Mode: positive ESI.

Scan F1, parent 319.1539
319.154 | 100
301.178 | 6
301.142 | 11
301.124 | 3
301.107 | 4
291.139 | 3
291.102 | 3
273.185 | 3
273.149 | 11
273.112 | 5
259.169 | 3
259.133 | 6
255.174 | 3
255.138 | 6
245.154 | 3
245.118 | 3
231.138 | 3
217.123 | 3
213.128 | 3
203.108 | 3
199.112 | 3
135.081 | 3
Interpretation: Likely formula C18H22O5 ([M+H]+, ion C18H23O5+). tR 530 s.
Peak formulas, by exact mass: m/z 319.154 C18H23O5+ (precursor); m/z 273.149 C17H21O3+; m/z 255.138 C17H19O2+; m/z 245.154 C16H21O2+; m/z 245.118 C15H17O3+; m/z 231.138 C15H19O2+; m/z 217.123 C14H17O2+; m/z 213.128 C15H17O+; m/z 203.108 C13H15O2+; m/z 199.112 C14H15O+; m/z 135.081 C9H11O+

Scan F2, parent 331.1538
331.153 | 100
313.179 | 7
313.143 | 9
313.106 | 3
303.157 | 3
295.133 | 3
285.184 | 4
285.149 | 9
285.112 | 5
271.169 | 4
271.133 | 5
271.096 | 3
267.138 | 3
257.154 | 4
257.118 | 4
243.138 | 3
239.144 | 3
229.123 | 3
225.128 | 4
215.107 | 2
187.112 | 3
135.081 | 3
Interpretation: Neutral losses: CH2O2 to 285.149, C2H6O to 285.112, C2H4O2 to 271.133, C2H2O3 to 257.154. By mass alone: 135.081 C9H11O+. tR 531 s.

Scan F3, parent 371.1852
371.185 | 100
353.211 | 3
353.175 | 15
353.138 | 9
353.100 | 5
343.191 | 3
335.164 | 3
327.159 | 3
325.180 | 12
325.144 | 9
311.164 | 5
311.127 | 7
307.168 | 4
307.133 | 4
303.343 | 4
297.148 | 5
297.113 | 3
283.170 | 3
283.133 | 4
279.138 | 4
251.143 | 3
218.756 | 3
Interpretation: Composition C22H27O5+; not identified further. tR 531 s.

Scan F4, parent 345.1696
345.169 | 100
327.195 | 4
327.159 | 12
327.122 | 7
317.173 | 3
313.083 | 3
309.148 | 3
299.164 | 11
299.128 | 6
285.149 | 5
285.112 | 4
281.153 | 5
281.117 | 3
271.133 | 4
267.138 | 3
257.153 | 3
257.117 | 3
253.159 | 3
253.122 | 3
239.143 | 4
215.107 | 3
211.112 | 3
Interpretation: Neutral losses: CH2O2 to 299.164, C2H4O2 to 285.149. tR 532 s.

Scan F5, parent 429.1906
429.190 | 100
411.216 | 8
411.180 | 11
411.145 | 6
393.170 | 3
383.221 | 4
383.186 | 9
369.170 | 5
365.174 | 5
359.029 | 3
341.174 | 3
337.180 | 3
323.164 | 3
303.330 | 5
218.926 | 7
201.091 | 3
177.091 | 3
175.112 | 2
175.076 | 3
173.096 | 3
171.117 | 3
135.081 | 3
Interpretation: Neutral losses: CH2O2 to 383.186. By mass alone: 171.117 C13H15+, 135.081 C9H11O+. tR 533 s.

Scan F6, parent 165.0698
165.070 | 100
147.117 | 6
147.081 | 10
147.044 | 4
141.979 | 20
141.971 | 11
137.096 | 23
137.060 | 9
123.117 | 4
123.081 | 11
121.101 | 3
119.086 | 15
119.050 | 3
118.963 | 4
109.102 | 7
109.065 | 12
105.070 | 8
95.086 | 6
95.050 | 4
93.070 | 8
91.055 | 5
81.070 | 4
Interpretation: By mass alone: 91.055 C7H7+. Often a marker: 91.055 (benzyl or tropylium); isomers are possible. tR 533 s.

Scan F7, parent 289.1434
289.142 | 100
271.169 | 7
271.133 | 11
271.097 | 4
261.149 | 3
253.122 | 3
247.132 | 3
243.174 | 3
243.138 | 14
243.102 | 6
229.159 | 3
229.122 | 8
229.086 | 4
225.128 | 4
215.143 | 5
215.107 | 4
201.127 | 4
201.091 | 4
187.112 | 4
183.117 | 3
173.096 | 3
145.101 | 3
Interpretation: Neutral losses: H2O to 271.133, CH2O2 to 243.138, C2H6O to 243.102, C2H4O2 to 229.122. tR 534 s.

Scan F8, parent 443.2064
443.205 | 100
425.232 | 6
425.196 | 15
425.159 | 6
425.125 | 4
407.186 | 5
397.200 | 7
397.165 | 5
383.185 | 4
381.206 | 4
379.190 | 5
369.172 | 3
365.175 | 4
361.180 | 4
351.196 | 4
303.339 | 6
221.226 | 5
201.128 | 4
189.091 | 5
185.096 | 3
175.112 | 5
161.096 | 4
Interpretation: Neutral losses: C2H6O to 397.165. tR 536 s.

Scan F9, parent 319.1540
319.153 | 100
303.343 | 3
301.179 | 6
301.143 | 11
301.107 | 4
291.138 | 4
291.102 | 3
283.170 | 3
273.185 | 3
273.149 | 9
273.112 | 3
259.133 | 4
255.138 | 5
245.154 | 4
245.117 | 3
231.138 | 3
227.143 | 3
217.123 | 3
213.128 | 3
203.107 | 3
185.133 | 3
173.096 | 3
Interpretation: Likely formula C18H22O5 ([M+H]+, ion C18H23O5+). tR 537 s.
Peak formulas, by exact mass: m/z 319.153 C18H23O5+ (precursor); m/z 273.149 C17H21O3+; m/z 273.112 C16H17O4+; m/z 259.133 C16H19O3+; m/z 255.138 C17H19O2+; m/z 245.117 C15H17O3+; m/z 231.138 C15H19O2+; m/z 227.143 C16H19O+; m/z 217.123 C14H17O2+; m/z 213.128 C15H17O+; m/z 203.107 C13H15O2+; m/z 185.133 C14H17+; m/z 173.096 C12H13O+

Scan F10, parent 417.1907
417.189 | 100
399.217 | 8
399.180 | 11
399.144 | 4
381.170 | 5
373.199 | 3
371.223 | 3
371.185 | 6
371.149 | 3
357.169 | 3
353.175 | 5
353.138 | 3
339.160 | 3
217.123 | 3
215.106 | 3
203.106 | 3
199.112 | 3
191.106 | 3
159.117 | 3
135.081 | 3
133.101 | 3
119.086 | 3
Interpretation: By mass alone: 159.117 C12H15+, 133.101 C10H13+, 119.086 C9H11+. tR 537 s.

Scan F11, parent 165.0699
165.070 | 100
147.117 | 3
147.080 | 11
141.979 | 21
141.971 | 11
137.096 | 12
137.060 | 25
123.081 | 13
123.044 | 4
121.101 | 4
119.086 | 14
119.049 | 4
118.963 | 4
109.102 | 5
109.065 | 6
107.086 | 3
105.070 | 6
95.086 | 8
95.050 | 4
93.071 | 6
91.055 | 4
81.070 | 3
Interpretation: By mass alone: 91.055 C7H7+. Often a marker: 91.055 (benzyl or tropylium); isomers are possible. tR 539 s.

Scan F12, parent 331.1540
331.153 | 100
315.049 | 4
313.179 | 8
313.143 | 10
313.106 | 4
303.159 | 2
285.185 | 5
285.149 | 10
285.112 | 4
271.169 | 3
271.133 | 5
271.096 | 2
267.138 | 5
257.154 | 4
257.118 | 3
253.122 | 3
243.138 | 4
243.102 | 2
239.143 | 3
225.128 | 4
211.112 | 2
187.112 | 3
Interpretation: Neutral losses: CH2O2 to 285.149, C2H4O2 to 271.133, CH2O2 + H2O to 267.138, C2H2O3 to 257.154. tR 540 s.

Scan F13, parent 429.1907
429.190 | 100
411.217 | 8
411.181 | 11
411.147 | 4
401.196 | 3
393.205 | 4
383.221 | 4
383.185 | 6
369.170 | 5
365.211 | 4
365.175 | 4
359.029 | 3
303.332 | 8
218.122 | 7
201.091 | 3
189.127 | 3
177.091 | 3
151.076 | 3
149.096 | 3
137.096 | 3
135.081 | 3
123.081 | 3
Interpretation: Neutral losses: H2O to 411.181, C2H4O2 to 369.170. By mass alone: 149.096 C10H13O+, 123.081 C8H11O+. tR 540 s.

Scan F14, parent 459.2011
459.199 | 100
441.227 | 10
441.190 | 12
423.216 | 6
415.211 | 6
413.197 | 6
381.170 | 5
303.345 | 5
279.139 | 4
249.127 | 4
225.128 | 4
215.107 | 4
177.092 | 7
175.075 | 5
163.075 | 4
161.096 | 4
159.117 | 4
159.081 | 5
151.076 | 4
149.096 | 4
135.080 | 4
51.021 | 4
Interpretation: Neutral losses: CH2O2 to 413.197, C6H12O6 to 279.139. By mass alone: 159.117 C12H15+, 149.096 C10H13O+. tR 540 s.

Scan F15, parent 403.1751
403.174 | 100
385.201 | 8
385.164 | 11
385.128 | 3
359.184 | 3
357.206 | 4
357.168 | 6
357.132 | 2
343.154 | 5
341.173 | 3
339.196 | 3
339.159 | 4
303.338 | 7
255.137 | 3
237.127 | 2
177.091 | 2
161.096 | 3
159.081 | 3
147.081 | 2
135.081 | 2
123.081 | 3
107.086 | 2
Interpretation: By mass alone: 123.081 C8H11O+, 107.086 C8H11+. tR 541 s.

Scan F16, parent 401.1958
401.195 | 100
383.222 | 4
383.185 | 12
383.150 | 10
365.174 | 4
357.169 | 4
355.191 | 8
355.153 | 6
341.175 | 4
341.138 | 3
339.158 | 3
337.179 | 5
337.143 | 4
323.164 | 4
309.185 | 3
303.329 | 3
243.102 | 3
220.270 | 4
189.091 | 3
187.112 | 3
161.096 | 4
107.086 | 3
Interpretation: Neutral losses: CH2O2 to 355.191. By mass alone: 107.086 C8H11+. tR 541 s.

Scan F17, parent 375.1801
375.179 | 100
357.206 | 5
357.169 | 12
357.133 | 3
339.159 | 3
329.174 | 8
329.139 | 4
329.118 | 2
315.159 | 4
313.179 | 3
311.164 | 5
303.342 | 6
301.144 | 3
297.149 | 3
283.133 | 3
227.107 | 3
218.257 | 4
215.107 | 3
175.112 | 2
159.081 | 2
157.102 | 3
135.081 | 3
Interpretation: Neutral losses: 2 H2O to 339.159, C2H6O to 329.139, CH2O2 + H2O to 311.164. By mass alone: 157.102 C12H13+. tR 542 s.

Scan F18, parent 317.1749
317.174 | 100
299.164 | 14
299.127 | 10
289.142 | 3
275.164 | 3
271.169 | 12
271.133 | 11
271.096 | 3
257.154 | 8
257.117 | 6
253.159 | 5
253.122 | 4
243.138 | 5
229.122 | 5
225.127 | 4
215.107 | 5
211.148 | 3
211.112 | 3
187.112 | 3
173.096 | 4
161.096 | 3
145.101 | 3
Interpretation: Neutral losses: C2H2O to 275.164, CH2O2 to 271.169, C2H4O2 to 257.154. By mass alone: 145.101 C11H13+. tR 542 s.

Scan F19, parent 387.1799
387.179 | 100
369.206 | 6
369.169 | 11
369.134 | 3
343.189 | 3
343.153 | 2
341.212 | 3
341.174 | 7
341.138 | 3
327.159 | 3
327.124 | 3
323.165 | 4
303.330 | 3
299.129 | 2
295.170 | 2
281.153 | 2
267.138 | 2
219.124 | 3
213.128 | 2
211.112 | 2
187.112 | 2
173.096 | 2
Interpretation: Neutral losses: C2H4O2 to 327.159, CH2O2 + H2O to 323.165. tR 543 s.

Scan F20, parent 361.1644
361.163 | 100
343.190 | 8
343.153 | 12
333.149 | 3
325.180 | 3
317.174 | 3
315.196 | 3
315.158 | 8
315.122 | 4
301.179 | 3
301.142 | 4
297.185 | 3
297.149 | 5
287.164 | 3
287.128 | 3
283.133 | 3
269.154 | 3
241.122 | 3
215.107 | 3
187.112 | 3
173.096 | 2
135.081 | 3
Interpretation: Neutral losses: CH2O2 + H2O to 297.149, C6H10O4 to 215.107. tR 543 s.

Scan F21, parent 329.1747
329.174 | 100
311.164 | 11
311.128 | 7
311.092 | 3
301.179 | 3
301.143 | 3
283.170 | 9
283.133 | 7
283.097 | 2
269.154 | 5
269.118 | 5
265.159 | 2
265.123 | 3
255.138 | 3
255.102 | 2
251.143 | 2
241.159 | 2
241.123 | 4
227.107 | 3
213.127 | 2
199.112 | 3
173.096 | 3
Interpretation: Composition C20H25O4+; not identified further. tR 544 s.
Peak formulas, by exact mass: m/z 329.174 C20H25O4+ (precursor); m/z 283.170 C19H23O2+; m/z 283.133 C18H19O3+; m/z 269.118 C17H17O3+; m/z 265.123 C18H17O2+; m/z 255.138 C17H19O2+; m/z 255.102 C16H15O3+; m/z 241.159 C17H21O+; m/z 241.123 C16H17O2+; m/z 227.107 C15H15O2+; m/z 213.127 C15H17O+; m/z 199.112 C14H15O+; m/z 173.096 C12H13O+

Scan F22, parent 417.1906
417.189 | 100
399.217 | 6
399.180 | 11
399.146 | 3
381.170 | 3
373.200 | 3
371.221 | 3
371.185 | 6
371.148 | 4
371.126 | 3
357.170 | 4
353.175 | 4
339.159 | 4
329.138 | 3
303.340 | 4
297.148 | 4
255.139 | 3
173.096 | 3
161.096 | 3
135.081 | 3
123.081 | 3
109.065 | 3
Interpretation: Neutral losses: C6H10O5 to 255.139. By mass alone: 135.081 C9H11O+, 123.081 C8H11O+, 109.065 C7H9O+. tR 544 s.

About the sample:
Instrument: Orbitrap QExactive HF
Preparation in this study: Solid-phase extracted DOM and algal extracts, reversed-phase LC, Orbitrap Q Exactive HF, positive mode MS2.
Run type: standard
Material: Suwannee River NOM reference standard
Project: DOM Interlab-LCMS 2021 - lab15
